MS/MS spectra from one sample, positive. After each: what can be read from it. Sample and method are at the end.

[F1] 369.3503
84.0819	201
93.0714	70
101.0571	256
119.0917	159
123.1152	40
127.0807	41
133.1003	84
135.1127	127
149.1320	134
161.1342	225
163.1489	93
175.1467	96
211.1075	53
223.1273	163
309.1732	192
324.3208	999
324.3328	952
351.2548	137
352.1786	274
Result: Fragments with one fitting formula: 149.1320 C11H17+, 135.1127 C5H15N2O2+, 133.1003 C10H13+. No confident formula. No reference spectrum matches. RT 250 s.

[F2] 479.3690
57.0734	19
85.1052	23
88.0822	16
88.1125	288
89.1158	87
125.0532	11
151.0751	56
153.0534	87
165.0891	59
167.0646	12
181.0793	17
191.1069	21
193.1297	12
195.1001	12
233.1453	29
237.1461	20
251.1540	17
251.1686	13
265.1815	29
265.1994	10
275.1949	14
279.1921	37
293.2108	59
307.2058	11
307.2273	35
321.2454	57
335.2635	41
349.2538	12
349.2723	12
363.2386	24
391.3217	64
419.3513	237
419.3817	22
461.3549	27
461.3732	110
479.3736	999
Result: Best ion formula, uncertain: C29H51O5+. May be an in-source fragment. RT 250 s.

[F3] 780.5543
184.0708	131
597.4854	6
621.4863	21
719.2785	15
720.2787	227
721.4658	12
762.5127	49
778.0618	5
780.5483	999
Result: Composition C44H79NO8P+; not identified further. RT 286 s.

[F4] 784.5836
184.0721	155	C5H15NO4P+
766.5717	133	C44H81NO7P+ (loss of H2O)
782.0731	6
784.5814	999	C44H83NO8P+ precursor
Result: Ion C44H83NO8P+, likely [M+H]+ of C44H82NO8P; structure open. Likely class: Glycerophospholipids. (p = 0.90). RT 291 s.

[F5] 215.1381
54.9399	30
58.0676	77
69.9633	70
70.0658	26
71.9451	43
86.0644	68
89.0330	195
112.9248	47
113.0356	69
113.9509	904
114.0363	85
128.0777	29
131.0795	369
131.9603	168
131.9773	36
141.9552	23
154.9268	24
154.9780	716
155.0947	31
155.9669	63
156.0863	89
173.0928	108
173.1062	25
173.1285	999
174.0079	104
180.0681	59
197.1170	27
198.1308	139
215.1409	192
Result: Best ion formula, uncertain: C10H19N2O3+. This ion alone may not settle the call. Much of the strong signal is not assigned to this ion. RT 297 s.

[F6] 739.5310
313.2727	11
314.2728	7
556.4701	136
598.4879	48
680.4600	241	C36H68NNaO7P+ (loss of C3H9N)
681.5375	5
681.5668	7
697.5287	7
739.5328	999	C39H77N2NaO7P+ precursor
Result: Probably SM 34:2;O3, C39H77N2O7P, as [M+Na]+. (p = 0.88). RT 302 s.

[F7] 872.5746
689.5082	110
812.4519	10
812.4805	13
812.5243	5
813.5016	171	C45H75NaO9P+ (loss of C3H9N)
836.5278	6
869.7857	6
872.5760	999	C48H84NNaO9P+ precursor
Result: Probably PC 40:6;O, C48H84NO9P, as [M+Na]+. (p = 0.83). RT 317 s.

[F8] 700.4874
146.9815	42	C2H5NaO4P+
184.0716	17	C9H12O4+•
493.8492	7
495.4141	5
495.4389	18
517.4218	101
517.4540	15
517.4811	5
640.4594	15
641.4188	166
641.4747	7
698.2495	8
700.4841	999	C36H72NNaO8P+ precursor
Result: A weak lead: PC 28:0, C36H72NO8P, [M+Na]+. (p = 0.64). RT 318 s.

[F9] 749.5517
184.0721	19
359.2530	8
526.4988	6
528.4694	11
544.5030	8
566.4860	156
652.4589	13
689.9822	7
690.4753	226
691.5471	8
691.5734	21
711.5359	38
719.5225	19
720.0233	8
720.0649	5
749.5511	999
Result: Composition C41H79N2NaO6P+; not identified further. RT 329 s.

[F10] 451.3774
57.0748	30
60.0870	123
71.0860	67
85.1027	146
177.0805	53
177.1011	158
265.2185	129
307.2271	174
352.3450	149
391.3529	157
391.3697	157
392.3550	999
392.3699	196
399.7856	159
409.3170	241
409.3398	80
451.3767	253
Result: Best ion formula, uncertain: C28H51O4+. A better scan would help confirm this. RT 336 s.

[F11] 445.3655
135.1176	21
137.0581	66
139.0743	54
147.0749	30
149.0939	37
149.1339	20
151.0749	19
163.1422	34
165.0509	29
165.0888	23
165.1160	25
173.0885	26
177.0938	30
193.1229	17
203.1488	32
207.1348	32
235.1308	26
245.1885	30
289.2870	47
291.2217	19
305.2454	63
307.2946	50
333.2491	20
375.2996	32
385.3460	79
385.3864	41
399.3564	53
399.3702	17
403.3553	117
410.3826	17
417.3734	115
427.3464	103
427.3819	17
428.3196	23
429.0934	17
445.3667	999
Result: Best ion formula, uncertain: C29H49O3+. A better scan would help confirm this. RT 402 s.

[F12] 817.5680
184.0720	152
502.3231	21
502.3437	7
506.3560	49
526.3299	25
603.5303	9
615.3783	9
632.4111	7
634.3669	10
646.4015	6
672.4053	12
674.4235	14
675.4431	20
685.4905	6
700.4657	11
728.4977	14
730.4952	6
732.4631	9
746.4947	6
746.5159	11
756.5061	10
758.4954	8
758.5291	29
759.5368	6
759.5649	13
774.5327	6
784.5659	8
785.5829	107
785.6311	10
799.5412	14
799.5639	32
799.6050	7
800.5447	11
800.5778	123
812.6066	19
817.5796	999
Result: Best ion formula, uncertain: C43H82N2O10P+. RT 417 s.

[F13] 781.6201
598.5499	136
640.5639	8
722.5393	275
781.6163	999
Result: Composition C43H87N2NaO6P+; not identified further. A better scan would help confirm this. RT 433 s.

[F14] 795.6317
612.5681	127
736.5587	251	C41H80NNaO6P+ (loss of C3H9N)
795.6325	999	C44H89N2NaO6P+ precursor
Result: Ion C44H89N2NaO6P+, likely [M+Na]+ of C44H89N2O6P; structure open. Likely class: Sphingolipids. (p = 0.95). RT 454 s.

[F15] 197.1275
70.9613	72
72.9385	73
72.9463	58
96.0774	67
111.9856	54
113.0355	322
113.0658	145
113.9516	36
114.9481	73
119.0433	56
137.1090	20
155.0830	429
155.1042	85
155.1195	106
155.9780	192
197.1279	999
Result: Best ion formula, uncertain: C10H17N2O2+. A better scan would help confirm this. RT 455 s.

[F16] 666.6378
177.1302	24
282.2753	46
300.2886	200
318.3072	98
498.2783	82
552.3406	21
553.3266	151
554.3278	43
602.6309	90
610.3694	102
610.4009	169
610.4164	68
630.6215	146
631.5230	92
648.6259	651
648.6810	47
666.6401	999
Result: Ion C42H84NO4+, likely [M+H]+ of C42H83NO4; structure open. RT 461 s.

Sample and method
Sample origin: Homo sapiens
Material: plasma
Dataset: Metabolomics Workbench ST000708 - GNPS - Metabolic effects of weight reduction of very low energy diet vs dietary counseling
